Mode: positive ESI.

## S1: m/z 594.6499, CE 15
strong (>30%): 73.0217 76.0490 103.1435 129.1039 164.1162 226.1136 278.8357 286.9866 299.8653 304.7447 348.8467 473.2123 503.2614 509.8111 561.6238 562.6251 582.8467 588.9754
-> Precursor loses CH4O to 562.6251. The spectrum may be mixed. Retention 3.1 min.

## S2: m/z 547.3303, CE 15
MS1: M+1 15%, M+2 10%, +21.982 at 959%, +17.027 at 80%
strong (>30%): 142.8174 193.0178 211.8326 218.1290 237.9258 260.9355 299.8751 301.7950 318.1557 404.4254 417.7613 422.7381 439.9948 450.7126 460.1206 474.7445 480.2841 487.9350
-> Best ion formula, uncertain: C24H51O13+. A better scan would help confirm this. Much of the strong signal is not assigned to this ion. Retention 3.0 min.

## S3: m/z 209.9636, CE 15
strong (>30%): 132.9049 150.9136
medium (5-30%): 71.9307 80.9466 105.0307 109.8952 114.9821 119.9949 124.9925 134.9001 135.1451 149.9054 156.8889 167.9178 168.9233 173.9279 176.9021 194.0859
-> Reads as inorganic or metal-containing ion. A better scan would help confirm this. (p = 0.78). Retention 1.5 min.

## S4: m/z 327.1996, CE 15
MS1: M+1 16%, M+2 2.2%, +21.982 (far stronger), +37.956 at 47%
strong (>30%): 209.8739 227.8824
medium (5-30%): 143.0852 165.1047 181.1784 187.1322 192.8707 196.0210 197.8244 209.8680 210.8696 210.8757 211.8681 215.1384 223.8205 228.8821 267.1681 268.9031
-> Best ion formula, uncertain: C14H31O8+. A better scan would help confirm this. Much of the strong signal is not assigned to this ion. Retention 2.3 min.

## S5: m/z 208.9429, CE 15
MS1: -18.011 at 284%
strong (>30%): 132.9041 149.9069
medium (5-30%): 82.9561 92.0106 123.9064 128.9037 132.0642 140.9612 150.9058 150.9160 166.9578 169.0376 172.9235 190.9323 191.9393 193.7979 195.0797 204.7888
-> Reads as inorganic or metal-containing ion. A better scan would help confirm this. (p = 0.78). Retention 4.1 min.

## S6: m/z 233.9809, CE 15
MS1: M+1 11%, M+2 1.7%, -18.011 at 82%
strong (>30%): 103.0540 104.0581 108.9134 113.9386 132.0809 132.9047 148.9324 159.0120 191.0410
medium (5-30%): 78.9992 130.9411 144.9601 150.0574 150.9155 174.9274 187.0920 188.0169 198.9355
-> No confident match or formula. Retention 1.0 min.

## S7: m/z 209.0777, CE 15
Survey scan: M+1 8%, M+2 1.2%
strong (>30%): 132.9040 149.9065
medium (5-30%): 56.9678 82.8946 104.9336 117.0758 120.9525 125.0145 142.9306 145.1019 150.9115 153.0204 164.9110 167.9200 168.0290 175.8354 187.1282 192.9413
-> No confident match or formula. Retention 2.6 min.

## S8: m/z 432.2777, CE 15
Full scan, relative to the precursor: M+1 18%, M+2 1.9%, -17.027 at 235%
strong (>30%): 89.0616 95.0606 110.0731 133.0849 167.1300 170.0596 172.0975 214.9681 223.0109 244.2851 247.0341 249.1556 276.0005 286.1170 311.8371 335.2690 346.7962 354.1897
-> Best ion formula, uncertain: C18H42NO10+. This spectrum alone may not be enough to confirm it. Much of the strong signal is not assigned to this ion. Retention 2.2 min.

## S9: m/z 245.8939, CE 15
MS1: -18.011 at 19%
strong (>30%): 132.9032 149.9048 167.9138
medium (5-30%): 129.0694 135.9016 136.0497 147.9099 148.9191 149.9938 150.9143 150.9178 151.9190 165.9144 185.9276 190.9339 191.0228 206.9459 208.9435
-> Reads as inorganic or metal-containing ion. (p = 0.80). Retention 3.4 min.

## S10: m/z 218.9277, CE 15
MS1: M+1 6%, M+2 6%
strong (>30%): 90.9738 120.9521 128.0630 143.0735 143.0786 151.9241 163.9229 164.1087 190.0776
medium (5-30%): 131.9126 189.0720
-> Precursor loses H3PO4 to 120.9521. Retention 3.9 min.

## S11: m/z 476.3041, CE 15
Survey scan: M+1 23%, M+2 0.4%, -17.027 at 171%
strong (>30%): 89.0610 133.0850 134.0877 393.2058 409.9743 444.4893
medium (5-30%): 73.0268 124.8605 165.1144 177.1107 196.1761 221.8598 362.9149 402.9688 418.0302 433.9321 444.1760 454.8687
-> Best ion formula, uncertain: C20H46NO11+. Much of the strong signal is not assigned to this ion. Retention 2.6 min.

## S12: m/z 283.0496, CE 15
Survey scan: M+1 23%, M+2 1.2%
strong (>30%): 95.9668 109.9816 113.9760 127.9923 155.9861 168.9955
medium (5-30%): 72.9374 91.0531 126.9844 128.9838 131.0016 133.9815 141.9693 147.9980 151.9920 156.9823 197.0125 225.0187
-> Not annotated. Retention 4.4 min.

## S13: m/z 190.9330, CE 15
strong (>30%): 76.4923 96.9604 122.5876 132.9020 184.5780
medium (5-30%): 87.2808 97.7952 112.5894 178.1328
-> Reads as inorganic or metal-containing ion. A better scan would help confirm this. (p = 0.78). Retention 0.3 min.

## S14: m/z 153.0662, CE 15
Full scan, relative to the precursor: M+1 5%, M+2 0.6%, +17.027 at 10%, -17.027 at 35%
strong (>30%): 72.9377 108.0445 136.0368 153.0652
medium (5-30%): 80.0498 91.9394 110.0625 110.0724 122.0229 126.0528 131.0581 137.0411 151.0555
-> Best ion formula, uncertain: C7H9N2O2+. A better scan would help confirm this. Retention 1.0 min.

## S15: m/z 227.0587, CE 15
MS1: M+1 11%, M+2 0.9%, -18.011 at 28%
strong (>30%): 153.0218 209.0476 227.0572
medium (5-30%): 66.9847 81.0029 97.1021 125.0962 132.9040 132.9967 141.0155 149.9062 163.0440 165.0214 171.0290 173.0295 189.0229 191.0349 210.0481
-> Precursor loses 3 H2O to 173.0295, CH2O2 + H2O to 163.0440, C6H10O4 to 81.0029. Formula candidates: C7H15O6S+ (score 0.26, explains 53%). Retention 4.4 min.

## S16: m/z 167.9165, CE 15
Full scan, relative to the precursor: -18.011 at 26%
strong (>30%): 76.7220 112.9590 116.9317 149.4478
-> Reads as inorganic or metal-containing ion. A better scan would help confirm this. (p = 0.78). Retention 0.2 min.

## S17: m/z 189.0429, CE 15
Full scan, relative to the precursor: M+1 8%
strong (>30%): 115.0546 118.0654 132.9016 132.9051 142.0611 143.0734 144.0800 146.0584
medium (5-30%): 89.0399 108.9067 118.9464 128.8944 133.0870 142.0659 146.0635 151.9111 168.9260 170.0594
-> No confident match or formula. Retention 2.0 min.

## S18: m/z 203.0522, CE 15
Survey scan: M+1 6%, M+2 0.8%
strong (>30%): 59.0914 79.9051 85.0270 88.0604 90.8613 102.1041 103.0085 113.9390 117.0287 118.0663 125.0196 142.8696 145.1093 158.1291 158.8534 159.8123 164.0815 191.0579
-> Unassigned. Retention 0.9 min.

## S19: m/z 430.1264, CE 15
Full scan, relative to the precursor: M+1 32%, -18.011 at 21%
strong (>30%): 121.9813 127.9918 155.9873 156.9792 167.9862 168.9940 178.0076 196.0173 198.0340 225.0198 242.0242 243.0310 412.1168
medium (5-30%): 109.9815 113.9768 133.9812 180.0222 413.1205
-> Reads as iron adduct ion (FeC18H30O8+). (p = 0.84). Retention 4.4 min.

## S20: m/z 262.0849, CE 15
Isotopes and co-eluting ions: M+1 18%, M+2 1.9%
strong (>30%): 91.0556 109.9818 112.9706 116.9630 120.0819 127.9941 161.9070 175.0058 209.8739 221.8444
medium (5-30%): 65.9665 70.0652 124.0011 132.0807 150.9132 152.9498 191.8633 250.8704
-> Unassigned. Retention 2.0 min.

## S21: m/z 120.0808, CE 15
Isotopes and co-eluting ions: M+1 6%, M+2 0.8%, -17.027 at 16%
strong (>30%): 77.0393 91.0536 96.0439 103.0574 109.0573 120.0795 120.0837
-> Composition C8H10N+; not identified further. Retention 0.9 min.

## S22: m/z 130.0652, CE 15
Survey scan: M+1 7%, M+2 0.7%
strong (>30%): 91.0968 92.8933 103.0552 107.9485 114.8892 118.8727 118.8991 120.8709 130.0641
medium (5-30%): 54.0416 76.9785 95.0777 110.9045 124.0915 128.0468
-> Precursor loses HCN to 103.0552. Retention 3.5 min.

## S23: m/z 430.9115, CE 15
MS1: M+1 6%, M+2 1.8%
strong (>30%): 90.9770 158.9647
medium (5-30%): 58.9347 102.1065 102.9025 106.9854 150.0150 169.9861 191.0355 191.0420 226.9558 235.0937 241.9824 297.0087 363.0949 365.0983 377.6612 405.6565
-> Reads as inorganic or metal-containing ion. A better scan would help confirm this. (p = 0.76). Retention 0.7 min.

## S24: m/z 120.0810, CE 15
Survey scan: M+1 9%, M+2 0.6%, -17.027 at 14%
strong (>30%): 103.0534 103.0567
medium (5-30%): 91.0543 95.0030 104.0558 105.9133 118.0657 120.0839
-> Composition C8H10N+; not identified further. Retention 1.9 min.

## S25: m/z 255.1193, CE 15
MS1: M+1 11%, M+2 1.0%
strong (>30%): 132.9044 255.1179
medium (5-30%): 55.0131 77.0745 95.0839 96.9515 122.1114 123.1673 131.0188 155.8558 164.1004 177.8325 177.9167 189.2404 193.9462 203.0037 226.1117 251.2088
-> No confident match or formula. Retention 4.4 min.

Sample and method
Acquired on: Waters SYNAPT G2-S
